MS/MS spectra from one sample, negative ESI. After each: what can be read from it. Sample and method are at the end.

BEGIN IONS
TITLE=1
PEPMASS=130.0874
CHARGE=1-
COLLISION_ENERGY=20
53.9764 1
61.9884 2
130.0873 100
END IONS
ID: Ion formula C6H12NO2-; adduct and structure open. This scan alone may not settle the call. Elutes at 137 s.

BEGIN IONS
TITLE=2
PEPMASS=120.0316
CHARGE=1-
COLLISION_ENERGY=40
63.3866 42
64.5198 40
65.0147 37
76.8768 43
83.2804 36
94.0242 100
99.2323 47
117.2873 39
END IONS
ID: Tentative composition C4H2N5-. This scan alone may not settle the call. Some main peaks are unassigned, so the spectrum may be mixed. Elutes at 121 s.

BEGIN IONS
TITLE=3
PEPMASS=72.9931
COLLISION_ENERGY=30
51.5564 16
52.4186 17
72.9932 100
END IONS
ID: Tentative composition C2HO3-. May be an in-source fragment. The spectrum may be mixed. Elutes at 96 s.

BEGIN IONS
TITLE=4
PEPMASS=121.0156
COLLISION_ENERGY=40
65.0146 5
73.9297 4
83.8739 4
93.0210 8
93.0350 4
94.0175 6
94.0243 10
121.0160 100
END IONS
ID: Mass differences fit CO to 93.0210. Tentative composition C4HN4O-. The spectrum may be mixed. Elutes at 108 s.

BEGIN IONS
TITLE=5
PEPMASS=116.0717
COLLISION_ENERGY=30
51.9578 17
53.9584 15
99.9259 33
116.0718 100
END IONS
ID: Tentative composition C5H10NO2-. The spectrum may be mixed. Elutes at 105 s.

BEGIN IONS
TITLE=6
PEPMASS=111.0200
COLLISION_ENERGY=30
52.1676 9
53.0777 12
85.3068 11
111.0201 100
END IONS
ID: Tentative composition C4H3N2O2-. This scan alone may not settle the call. Elutes at 90 s.

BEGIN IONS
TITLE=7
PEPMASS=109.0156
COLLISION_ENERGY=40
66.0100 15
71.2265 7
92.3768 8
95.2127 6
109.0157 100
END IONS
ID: Mass differences fit HNCO to 66.0100. Tentative composition C3HN4O-. This scan alone may not settle the call. Elutes at 132 s.

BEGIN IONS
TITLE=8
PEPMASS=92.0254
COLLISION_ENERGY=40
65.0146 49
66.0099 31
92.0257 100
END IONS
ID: Mass differences fit HCN to 65.0146. C4H2N3-; most likely C4H3N3 as [M-H]-. No structure assigned. (p = 0.99) The spectrum may be mixed. Elutes at 136 s.

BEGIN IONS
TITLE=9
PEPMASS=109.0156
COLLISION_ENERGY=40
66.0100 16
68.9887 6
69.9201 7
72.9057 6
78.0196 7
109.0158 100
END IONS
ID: Mass differences fit HNCO to 66.0100. C3HN4O-; most likely C3H2N4O as [M-H]-. No structure assigned. Elutes at 138 s.

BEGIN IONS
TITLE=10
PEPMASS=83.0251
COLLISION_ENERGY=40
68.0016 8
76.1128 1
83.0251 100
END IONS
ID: C3H3N2O-; most likely C3H4N2O as [M-H]-. No structure assigned. This scan alone may not settle the call. (p = 0.88). Elutes at 95 s.
Candidates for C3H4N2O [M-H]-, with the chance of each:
- 1,3-Dihydroimidazol-2-one, O=c1[nH]cc[nH]1 0.11
- none of these 0.89

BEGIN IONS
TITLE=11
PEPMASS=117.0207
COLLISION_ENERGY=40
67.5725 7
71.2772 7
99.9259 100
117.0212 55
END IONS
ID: Likely inorganic or metal-containing ion. This scan alone may not settle the call. (p = 0.78) The spectrum may be mixed. Elutes at 108 s.

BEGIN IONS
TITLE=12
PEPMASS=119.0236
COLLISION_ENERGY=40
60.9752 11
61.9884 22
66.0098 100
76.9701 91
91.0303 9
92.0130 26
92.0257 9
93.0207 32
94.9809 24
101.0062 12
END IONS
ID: Low-mass fragments fit 91.0303 C5H3N2-. The spectrum may be mixed. Elutes at 130 s.

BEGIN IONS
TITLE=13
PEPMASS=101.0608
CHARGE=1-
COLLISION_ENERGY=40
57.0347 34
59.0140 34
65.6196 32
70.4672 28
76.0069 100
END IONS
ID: Mass differences fit C3H6 to 59.0140. Fragment formulas: 59.0140 C2H3O2-, 57.0347 C3H5O-. C5H9O2-; most likely C5H10O2 as [M-H]-. No structure assigned. Some main peaks are unassigned, so the spectrum may be mixed. Elutes at 140 s.

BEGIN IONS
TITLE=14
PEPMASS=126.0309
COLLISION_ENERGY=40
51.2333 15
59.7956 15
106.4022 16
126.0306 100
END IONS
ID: Ion formula C4H4N3O2-; adduct and structure open. This scan alone may not settle the call. Elutes at 136 s.

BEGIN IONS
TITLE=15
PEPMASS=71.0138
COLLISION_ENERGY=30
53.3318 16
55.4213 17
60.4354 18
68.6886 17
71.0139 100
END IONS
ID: Tentative composition C3H3O2-. May be an in-source fragment. Elutes at 93 s.

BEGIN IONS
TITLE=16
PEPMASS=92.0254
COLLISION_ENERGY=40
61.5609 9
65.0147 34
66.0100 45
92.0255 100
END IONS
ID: Mass differences fit HCN to 65.0147. C4H2N3-; most likely C4H3N3 as [M-H]-. No structure assigned. (p = 0.99). Elutes at 95 s.

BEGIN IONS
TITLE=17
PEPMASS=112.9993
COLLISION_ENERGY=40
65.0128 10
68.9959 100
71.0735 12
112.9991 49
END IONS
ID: C3HN2O3-; most likely C3H2N2O3 as [M-H]-. No structure assigned. The spectrum may be mixed. Elutes at 140 s.

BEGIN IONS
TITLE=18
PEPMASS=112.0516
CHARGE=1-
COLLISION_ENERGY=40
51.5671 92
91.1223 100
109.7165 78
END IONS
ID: Ion formula C4H6N3O-; adduct and structure open. This scan alone may not settle the call. Some main peaks are unassigned, so the spectrum may be mixed. Elutes at 95 s.

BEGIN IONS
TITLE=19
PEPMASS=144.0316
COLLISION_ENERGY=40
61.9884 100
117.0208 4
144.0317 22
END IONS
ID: Tentative composition C6H2N5-. Some main peaks are unassigned, so the spectrum may be mixed. The spectrum may be mixed. Elutes at 132 s.

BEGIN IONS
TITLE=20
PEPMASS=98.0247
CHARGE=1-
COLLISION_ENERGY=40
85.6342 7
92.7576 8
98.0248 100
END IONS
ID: Tentative composition C4H4NO2-. May be an in-source fragment. Elutes at 92 s.

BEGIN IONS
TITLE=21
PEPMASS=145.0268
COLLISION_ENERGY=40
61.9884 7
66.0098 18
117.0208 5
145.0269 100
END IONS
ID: Tentative composition C5HN6-. This scan alone may not settle the call. Elutes at 114 s.

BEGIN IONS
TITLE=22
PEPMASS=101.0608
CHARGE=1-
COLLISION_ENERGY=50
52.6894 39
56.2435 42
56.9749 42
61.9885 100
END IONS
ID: Ion formula C5H9O2-; adduct and structure open. This scan alone may not settle the call. Some main peaks are unassigned, so the spectrum may be mixed. Elutes at 129 s.

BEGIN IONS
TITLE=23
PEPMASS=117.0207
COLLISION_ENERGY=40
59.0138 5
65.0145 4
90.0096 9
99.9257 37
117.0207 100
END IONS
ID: Likely inorganic or metal-containing ion. This scan alone may not settle the call. (p = 0.78) The spectrum may be mixed. Elutes at 141 s.

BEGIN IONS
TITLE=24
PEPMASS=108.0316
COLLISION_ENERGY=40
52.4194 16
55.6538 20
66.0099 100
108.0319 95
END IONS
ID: C3H2N5-; most likely C3H3N5 as [M-H]-. No structure assigned. This scan alone may not settle the call. (p = 0.82). Elutes at 107 s.

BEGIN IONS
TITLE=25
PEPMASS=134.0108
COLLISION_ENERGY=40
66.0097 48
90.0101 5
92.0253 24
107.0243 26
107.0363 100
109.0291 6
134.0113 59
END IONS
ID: No confident match or formula. The spectrum may be mixed. Elutes at 121 s.

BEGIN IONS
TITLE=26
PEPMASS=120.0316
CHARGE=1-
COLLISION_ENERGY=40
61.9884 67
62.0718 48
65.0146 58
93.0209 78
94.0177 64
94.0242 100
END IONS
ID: Mass differences fit HCN to 93.0209. Tentative composition C4H2N5-. Some main peaks are unassigned, so the spectrum may be mixed. Elutes at 144 s.

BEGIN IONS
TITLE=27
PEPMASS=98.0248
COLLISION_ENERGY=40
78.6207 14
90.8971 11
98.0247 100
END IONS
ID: Tentative composition C4H4NO2-. This ion alone may not settle the call. Elutes at 138 s.

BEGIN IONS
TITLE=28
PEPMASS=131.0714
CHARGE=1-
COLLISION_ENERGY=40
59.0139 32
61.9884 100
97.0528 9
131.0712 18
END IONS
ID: Tentative composition C6H11O3-. Some main peaks are unassigned, so the spectrum may be mixed. The spectrum may be mixed. Elutes at 94 s.

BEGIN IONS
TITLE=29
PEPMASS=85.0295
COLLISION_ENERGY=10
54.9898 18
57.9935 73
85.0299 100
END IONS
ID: Tentative composition C4H5O2-. This ion alone may not settle the call. The spectrum may be mixed. Elutes at 94 s.

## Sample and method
MS platform: Thermo Orbitrap Exploris 120
Preparation in this study: 25 mg colon homogenized in 80% methanol, extracted at -20°C, dried, reconstituted; HILIC (Atlantis BEH Z-HILIC) LC-MS on Orbitrap Exploris 120, negative ESI, m/z 70-1050; pooled QC.
Run details: method: QC scan range m/z 70-160; run type: pooled QC; chromatography: HILIC; Atlantis Premier BEH Z-HILIC Column (2.1 × 100 mm, 1.7 μm); material: Colon
Project: Untargeted metabolomics of the colon tissues from TIGARf/f mice and TIGARf/fVil1-Cre mice
